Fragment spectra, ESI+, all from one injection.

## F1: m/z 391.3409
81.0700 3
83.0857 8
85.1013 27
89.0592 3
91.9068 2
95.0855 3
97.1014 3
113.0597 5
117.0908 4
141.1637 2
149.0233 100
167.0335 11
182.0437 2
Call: Ion C22H47O5+, likely [M+H]+ of C22H46O5; structure open. Retention time: 392 s.

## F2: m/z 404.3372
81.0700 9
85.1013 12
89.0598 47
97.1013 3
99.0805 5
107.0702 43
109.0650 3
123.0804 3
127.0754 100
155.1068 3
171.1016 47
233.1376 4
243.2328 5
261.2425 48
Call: Candidate ion formulas, none certain: C22H46NO5+, score 0.88. Top candidate: [M+NH4]+ of C22H42O5. Under C22H46NO5+: fragments: 261.2425 C15H33O3+, 243.2328 C15H31O2+, 233.1376 C11H21O5+, 171.1016 C9H15O3+, 127.0754 C7H11O2+, 107.0702 C4H11O3+, 99.0805 C6H11O+, 85.1013 C6H13+, 81.0700 C6H9+. Retention time: 394 s.

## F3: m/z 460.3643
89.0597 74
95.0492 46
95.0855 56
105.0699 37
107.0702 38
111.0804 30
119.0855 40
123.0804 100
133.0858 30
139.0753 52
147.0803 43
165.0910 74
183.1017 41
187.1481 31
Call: Best ion formula, uncertain: C25H50NO6+. Retention time: 397 s.
Peak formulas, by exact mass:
95.0492 C6H7O+
95.0855 C7H11+
105.0699 C8H9+
107.0702 C4H11O3+
111.0804 C7H11O+
119.0855 C9H11+
123.0804 C8H11O+
139.0753 C8H11O2+
147.0803 C10H11O+
165.0910 C10H13O2+
183.1017 C10H15O3+
187.1481 C14H19+

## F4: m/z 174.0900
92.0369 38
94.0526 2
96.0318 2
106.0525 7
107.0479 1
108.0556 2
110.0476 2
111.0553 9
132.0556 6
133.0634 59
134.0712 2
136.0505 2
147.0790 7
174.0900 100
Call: Mass differences fit HCN to 147.0790. Low-mass fragments fit 132.0556 C7H6N3+. Retention time: 398 s.

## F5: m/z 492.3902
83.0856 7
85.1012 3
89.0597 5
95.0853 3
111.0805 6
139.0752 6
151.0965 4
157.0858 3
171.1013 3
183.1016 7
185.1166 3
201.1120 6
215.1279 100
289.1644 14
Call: Candidate ion formulas, none certain: C26H54NO7+, score 0.55. Top candidate: [M+NH4]+ of C26H50O7. Under C26H54NO7+: assigned ions: 215.1279 C11H19O4+, 201.1120 C10H17O4+, 183.1016 C10H15O3+, 139.0752 C8H11O2+, 111.0805 C7H11O+, 83.0856 C6H11+. Retention time: 399 s.

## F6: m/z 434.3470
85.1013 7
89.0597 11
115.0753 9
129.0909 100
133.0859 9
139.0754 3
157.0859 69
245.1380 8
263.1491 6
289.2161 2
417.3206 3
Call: Best ion formula, uncertain: C23H48NO6+. A better scan would help confirm this. Retention time: 401 s.
Peak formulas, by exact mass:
85.1013 C6H13+
115.0753 C6H11O2+
129.0909 C7H13O2+
157.0859 C8H13O3+
263.1491 C12H23O6+

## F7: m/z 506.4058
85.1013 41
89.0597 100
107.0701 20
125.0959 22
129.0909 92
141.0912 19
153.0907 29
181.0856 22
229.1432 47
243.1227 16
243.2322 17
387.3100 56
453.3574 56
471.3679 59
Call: Best ion formula, uncertain: C27H56NO7+. Retention time: 404 s.
Peak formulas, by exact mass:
85.1013 C6H13+
107.0701 C4H11O3+
125.0959 C8H13O+
129.0909 C7H13O2+
141.0912 C8H13O2+
153.0907 C9H13O2+
181.0856 C10H13O3+
229.1432 C12H21O4+
243.1227 C12H19O5+
243.2322 C15H31O2+
387.3100 C22H43O5+
453.3574 C27H49O5+ loss of 2 H2O + NH3
471.3679 C27H51O6+ loss of H2O + NH3

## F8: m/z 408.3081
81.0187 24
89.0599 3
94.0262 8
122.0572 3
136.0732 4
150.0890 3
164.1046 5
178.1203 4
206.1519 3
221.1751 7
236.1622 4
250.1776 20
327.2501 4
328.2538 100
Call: Best ion formula, uncertain: C22H43NNaO4+. A better scan would help confirm this. Some main peaks are unassigned, so the spectrum may be mixed. Retention time: 404 s.

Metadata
Source given for the study: environmental samples
MS platform: Q Exactive
Study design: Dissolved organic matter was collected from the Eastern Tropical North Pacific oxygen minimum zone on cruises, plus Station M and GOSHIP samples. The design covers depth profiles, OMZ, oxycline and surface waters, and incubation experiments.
Extract: solid phase extraction (PPL), methanol
Material: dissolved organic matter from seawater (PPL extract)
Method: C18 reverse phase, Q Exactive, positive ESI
Study: Lab ETNP 2017 and 2018
Keywords: DOM, marine metabolomes
Accession: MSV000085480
